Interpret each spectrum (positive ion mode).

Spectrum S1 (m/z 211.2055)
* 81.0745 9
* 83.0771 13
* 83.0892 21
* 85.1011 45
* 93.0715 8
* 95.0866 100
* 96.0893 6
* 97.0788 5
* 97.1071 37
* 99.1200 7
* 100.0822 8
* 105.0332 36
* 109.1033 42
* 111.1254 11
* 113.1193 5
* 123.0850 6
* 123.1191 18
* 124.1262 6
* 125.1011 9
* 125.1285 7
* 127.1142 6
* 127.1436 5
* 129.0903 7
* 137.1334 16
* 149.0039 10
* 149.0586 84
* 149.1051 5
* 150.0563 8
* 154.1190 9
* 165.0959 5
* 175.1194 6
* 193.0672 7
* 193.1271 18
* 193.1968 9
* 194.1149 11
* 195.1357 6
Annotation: Tentative composition C14H27O+. Retention 6.9 min.

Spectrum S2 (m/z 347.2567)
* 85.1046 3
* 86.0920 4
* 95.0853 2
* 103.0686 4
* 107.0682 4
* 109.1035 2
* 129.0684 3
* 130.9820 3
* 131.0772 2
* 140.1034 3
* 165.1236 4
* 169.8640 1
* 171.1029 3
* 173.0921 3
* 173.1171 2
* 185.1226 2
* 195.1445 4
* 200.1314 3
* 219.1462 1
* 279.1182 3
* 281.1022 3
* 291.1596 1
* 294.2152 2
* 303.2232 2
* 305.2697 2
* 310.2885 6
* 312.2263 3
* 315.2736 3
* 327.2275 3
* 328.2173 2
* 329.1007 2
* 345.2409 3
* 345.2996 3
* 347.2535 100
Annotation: Tentative composition C20H36NaO3+. Another ion of the same compound would help confirm this. Retention 7.0 min.

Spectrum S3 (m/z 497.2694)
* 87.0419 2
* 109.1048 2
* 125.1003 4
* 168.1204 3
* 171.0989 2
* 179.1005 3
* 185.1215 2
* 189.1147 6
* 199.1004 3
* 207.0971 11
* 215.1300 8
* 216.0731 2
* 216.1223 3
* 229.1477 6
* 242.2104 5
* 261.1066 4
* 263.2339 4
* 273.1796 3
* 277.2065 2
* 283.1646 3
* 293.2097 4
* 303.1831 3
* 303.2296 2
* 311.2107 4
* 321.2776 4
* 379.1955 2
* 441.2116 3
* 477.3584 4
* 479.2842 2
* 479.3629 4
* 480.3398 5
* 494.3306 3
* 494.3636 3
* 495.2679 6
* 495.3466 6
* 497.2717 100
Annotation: The ion is C24H42NaO9+. Another ion of the same compound would help confirm this. Retention 7.0 min.

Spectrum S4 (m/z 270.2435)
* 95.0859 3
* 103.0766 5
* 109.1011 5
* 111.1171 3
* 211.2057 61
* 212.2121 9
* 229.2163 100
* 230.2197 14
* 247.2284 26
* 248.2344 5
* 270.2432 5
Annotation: Tentative composition C16H32NO2+. Retention 7.0 min.
Annotated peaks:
270.2432 = C16H32NO2+ (precursor)
229.2163 = C14H29O2+
211.2057 = C14H27O+
109.1011 = C8H13+
103.0766 = C5H11O2+

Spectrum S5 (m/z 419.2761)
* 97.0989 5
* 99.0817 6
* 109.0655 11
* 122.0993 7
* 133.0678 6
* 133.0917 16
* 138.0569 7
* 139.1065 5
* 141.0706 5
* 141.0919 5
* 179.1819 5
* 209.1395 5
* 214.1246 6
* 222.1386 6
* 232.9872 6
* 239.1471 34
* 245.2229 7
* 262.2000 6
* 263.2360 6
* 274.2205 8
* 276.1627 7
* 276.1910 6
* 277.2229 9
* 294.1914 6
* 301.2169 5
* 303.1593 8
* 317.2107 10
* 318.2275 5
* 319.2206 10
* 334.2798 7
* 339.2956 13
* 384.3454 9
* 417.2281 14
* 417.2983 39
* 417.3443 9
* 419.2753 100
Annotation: Tentative composition C23H40NaO5+. Another ion of the same compound would help confirm this. Retention 7.0 min.

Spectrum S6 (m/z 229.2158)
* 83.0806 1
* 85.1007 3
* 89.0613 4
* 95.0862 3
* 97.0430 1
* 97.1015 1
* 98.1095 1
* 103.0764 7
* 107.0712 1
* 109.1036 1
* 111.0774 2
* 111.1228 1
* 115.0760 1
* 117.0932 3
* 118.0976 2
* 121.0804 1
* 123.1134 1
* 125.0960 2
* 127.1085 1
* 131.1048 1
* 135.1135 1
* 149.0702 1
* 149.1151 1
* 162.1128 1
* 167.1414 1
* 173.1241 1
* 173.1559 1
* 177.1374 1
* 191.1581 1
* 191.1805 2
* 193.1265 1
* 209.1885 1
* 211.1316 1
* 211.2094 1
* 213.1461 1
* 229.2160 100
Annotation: Probably FA 14:0, C14H28O2, as [M+H]+. Retention 7.0 min.
Annotated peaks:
229.2160 = C14H29O2+ (precursor)
167.1414 = C11H19O+
125.0960 = C8H13O+
115.0760 = C6H11O2+
103.0764 = C5H11O2+
97.1015 = C7H13+
95.0862 = C7H11+
85.1007 = C6H13+

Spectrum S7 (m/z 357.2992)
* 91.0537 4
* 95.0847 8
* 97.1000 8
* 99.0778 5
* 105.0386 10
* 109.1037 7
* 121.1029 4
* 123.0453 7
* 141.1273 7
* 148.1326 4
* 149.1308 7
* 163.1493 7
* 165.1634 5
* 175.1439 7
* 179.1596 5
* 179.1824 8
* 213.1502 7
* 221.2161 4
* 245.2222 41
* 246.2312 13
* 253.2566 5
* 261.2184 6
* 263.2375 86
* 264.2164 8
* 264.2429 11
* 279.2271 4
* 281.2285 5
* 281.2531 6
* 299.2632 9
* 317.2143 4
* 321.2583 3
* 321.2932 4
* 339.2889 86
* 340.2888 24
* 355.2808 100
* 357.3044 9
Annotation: The ion is C21H41O4+. Retention 7.0 min.

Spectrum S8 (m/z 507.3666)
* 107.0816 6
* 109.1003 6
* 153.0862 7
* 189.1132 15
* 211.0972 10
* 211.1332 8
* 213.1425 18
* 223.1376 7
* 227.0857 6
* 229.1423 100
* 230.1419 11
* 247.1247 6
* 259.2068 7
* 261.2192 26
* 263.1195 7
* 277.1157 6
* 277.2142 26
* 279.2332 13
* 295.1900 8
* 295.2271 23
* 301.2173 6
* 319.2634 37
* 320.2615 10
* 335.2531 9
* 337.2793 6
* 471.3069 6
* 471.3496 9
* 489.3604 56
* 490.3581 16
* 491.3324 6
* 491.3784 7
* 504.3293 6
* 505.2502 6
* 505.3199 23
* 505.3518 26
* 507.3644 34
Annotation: Tentative composition C30H51O6+. Retention 7.0 min.
Annotated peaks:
507.3644 = C30H51O6+ (precursor)
491.3324 = C29H47O6+
489.3604 = C30H49O5+
471.3496 = C30H47O4+
319.2634 = C21H35O2+
301.2173 = C20H29O2+
295.2271 = C18H31O3+
295.1900 = C17H27O4+
279.2332 = C18H31O2+
277.2142 = C18H29O2+
261.2192 = C18H29O+
259.2068 = C18H27O+
229.1423 = C12H21O4+
211.1332 = C12H19O3+
211.0972 = C11H15O4+
189.1132 = C9H17O4+
109.1003 = C8H13+

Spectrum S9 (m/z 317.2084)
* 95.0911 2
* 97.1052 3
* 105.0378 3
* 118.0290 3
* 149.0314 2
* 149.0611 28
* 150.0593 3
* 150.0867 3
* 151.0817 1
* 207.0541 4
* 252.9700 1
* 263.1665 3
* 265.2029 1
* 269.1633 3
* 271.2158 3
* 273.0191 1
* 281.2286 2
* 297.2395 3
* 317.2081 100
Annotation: Tentative composition C20H29O3+. This scan alone may not settle the call. Retention 7.0 min.
Annotated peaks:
317.2081 = C20H29O3+ (precursor)
263.1665 = C16H23O3+
149.0611 = C9H9O2+

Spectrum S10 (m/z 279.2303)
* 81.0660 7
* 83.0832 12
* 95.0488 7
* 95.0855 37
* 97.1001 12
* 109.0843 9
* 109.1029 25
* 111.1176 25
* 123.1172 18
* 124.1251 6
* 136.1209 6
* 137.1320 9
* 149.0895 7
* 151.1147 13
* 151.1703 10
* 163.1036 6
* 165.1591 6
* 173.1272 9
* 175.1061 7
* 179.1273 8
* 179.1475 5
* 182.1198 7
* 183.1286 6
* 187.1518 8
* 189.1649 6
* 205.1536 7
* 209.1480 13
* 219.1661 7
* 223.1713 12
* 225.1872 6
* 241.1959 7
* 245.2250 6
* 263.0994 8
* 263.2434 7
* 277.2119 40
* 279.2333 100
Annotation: Tentative composition C18H31O2+. Retention 7.0 min.

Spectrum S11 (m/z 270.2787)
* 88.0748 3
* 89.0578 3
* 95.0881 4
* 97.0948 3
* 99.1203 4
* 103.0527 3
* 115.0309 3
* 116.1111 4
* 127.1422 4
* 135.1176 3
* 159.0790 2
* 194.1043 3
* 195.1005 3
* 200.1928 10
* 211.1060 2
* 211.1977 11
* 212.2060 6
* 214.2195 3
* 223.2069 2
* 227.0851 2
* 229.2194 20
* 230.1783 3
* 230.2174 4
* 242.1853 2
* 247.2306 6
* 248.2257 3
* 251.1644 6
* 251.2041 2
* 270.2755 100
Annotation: Fragments with one fitting formula: 88.0748 C4H10NO+. Retention 7.0 min.

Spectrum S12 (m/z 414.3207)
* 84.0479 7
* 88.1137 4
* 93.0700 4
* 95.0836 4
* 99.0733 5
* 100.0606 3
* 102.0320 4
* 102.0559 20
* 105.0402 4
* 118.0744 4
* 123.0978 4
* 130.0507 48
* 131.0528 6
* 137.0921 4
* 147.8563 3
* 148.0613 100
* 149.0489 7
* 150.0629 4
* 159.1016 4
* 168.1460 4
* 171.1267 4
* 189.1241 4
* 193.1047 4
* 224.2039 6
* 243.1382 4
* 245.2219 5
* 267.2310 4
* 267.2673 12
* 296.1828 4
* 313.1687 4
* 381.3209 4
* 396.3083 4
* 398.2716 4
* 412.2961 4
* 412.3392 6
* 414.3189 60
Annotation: Tentatively Glu-C18:0, CCCCCCCCCCCCCCCCCC(=O)NC(CCC(=O)O)C(=O)O or a related isomer (C23H43NO5, [M+H]+). Likely class: Carboxylic acids and derivatives. Retention 7.0 min.
Ranked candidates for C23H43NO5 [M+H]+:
Glu-C18:0, CCCCCCCCCCCCCCCCCC(=O)NC(CCC(=O)O)C(=O)O: 43%
other: 57%
Annotated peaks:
414.3189 = C23H44NO5+ (precursor)
396.3083 = C23H42NO4+
267.2673 = C18H35O+
267.2310 = C17H31O2+
148.0613 = C5H10NO4+
130.0507 = C5H8NO3+
102.0559 = C4H8NO2+
93.0700 = C7H9+

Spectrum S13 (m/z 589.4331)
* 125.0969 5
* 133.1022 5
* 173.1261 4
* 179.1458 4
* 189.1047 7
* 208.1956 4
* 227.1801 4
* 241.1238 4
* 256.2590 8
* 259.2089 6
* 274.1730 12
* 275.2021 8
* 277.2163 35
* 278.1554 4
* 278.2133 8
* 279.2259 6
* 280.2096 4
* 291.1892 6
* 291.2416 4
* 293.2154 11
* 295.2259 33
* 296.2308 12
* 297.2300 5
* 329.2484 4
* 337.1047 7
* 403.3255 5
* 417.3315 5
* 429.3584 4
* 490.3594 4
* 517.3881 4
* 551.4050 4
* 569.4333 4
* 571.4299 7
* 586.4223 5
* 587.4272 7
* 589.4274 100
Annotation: Precursor loses HF to 569.4333. Retention 7.1 min.

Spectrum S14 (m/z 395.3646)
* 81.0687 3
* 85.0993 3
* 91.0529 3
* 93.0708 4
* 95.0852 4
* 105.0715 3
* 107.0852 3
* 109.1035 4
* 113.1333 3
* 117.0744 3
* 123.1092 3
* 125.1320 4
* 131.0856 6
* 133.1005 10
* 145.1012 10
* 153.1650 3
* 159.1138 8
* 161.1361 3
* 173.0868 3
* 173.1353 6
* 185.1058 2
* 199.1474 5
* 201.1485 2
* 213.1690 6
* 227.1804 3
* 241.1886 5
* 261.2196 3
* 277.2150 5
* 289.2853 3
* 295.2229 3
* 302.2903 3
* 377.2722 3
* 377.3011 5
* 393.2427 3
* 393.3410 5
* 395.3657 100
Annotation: Tentative composition C29H47+. This scan alone may not settle the call. Retention 7.1 min.

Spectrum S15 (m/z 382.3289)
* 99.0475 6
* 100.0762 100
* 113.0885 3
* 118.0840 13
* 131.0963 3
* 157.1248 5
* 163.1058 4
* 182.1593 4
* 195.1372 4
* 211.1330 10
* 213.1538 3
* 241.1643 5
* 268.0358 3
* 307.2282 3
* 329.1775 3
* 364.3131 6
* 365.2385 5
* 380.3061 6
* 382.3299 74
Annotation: Likely formula C23H43NO3 ([M+H]+, ion C23H44NO3+). Retention 7.1 min.
Annotated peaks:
382.3299 = C23H44NO3+ (precursor)
211.1330 = C12H19O3+
100.0762 = C5H10NO+

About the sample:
Sample origin: Homo sapiens
Acquired on: maXis
Run details: material: skin swab; clinical group: deceased; treatment: decomposition of donor body outdoors; method: reverse phase C18, positive ESI, maXis II; extract: 80% methanol
Project: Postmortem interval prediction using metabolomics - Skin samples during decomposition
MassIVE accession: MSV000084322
